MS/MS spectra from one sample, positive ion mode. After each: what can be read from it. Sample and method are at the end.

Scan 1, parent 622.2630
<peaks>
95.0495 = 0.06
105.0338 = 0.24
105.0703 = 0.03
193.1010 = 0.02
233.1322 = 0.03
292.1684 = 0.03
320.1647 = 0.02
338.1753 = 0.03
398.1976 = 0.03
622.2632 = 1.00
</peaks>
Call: Candidate ion formulas, none certain: C34H40NO10+ 0.16. Small ions: 105.0703 C8H9+, 95.0495 C6H7O+. Collision energy 27.5.

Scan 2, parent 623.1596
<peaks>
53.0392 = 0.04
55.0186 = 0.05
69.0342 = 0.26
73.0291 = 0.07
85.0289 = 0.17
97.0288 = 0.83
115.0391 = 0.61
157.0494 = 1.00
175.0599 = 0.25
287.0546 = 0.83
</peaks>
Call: [M+H]+ of C28H30O16; a weak lead is CC(=O)OC1C(O)COC(OCC2OC(Oc3c(-c4ccc(O)cc4)oc4cc(O)cc(O)c4c3=O)C(O)C(O)C2O)C1O or something close to it. Likely class: Flavonoids. Estimated probability 0.52. Collision energy 27.5.

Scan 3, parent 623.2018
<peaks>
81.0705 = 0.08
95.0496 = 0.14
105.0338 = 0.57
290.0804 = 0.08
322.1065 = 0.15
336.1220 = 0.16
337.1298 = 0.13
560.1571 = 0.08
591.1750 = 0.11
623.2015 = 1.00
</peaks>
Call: Candidate ion formulas, none certain: C35H31N2O9+ 0.19. Neutral losses: CH4O to 591.1750. Small ions: 95.0496 C6H7O+, 81.0705 C6H9+. Collision energy 27.5.

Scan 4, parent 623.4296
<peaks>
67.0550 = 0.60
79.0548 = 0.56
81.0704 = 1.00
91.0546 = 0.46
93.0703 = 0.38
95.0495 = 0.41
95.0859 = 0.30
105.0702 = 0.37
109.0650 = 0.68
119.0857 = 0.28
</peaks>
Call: Ion formula probably C39H59O6+. Estimated probability 0.79. Collision energy 27.5.

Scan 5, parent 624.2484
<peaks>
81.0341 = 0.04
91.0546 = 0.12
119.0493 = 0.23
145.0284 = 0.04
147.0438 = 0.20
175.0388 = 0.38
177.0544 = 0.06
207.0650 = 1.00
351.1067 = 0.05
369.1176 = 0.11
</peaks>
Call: Ion formula probably C26H42NO16+. Estimated probability 0.86. Collision energy 27.5.

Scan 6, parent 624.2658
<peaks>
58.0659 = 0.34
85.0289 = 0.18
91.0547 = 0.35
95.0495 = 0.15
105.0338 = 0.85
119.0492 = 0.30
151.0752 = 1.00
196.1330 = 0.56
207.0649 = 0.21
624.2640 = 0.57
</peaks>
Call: Ion C30H42NO13+, likely [M+H]+ of C30H41NO13; structure open. Estimated probability 0.79. Collision energy 27.5.

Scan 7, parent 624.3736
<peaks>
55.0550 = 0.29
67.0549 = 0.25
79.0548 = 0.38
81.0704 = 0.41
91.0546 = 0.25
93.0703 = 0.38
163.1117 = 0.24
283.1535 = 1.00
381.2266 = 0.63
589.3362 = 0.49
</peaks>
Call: Ion formula probably C33H54NO10+. Estimated probability 0.60. Collision energy 27.5.

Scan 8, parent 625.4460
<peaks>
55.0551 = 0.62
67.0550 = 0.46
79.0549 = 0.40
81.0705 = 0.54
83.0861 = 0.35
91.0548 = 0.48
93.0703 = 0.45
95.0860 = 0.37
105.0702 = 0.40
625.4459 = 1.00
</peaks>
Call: Ion formula probably C39H61O6+. Estimated probability 0.81. Collision energy 27.5.

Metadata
Organism listed for the study: Aconitum carmichaelii
Mass spectrometer: Q Exactive
Project: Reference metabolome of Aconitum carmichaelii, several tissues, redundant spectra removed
